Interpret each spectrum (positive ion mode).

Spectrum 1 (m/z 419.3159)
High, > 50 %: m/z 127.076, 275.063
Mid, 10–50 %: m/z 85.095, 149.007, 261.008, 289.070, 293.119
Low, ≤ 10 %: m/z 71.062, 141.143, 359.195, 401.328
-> Tentative composition C26H43O4+. Much of the strong signal is not assigned to this ion. RT 13.6 min.

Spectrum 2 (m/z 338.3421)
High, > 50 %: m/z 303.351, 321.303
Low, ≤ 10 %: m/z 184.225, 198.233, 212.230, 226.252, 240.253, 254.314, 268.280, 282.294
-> Tentative composition C22H44NO+. This scan alone may not settle the call. RT 13.7 min.

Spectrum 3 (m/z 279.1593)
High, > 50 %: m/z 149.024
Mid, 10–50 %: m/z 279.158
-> Tentatively Dibutyl phthalate, CCCCOC(=O)c1ccccc1C(=O)OCCCC or a related isomer (C16H22O4, [M+H]+). Class: Benzene and substituted derivatives. Confidence 0.52. RT 13.7 min.
Annotated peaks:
279.158: C16H23O4+ (precursor)
149.024: C8H5O3+ (loss of C8H18O)
Candidates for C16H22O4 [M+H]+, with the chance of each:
Dibutyl phthalate, CCCCOC(=O)c1ccccc1C(=O)OCCCC: 0.52
Diisobutyl phthalate, CC(C)COC(=O)c1ccccc1C(=O)OCC(C)C: 0.07
MEHP, CCCCC(CC)COC(=O)c1ccccc1C(=O)O: 0.05
none of these: 0.36

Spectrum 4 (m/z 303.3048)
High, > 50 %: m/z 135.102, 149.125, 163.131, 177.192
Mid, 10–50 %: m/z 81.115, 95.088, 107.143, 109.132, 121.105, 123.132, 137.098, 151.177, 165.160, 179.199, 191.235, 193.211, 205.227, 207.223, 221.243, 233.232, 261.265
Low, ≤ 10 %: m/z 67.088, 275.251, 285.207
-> The ion is C22H39+. This scan alone may not settle the call. Much of the strong signal is not assigned to this ion. RT 13.8 min.

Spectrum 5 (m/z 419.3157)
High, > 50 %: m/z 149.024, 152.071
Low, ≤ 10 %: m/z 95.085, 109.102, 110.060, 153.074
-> Tentative composition C26H43O4+. Confidence 0.57. RT 13.8 min.
Annotated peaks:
149.024: C8H5O3+
109.102: C8H13+
95.085: C7H11+

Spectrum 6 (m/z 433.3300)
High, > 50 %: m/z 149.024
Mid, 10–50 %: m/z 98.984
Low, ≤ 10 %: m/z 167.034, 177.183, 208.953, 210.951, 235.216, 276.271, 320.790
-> Tentative composition C27H45O4+. Confidence 0.58. RT 13.8 min.
Annotated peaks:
167.034: C8H7O4+
149.024: C8H5O3+
Candidates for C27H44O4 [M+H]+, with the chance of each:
2-O-decyl 1-O-nonyl benzene-1,2-dicarboxylate, CCCCCCCCCCOC(=O)c1ccccc1C(=O)OCCCCCCCCC: 0.16
none of these: 0.84

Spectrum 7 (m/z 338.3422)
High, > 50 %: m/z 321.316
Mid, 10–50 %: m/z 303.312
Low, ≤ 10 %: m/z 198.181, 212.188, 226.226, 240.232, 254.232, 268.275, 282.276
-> Tentative composition C22H44NO+. Confidence 0.87. RT 13.9 min.
Annotated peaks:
321.316: C22H41O+ (loss of NH3)
240.232: C15H30NO+ (loss of C7H14)

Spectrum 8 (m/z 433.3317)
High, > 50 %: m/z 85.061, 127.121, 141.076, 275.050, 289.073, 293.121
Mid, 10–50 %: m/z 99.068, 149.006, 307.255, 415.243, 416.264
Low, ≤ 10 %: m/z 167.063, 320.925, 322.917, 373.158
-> Tentative composition C27H45O4+. This scan alone may not settle the call. Much of the strong signal is not assigned to this ion. RT 13.9 min.

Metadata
MS platform: LTQ Velos ETD
Method: LC-MS/MS lipidomics, positive mode
Run type: pooled QC
Study: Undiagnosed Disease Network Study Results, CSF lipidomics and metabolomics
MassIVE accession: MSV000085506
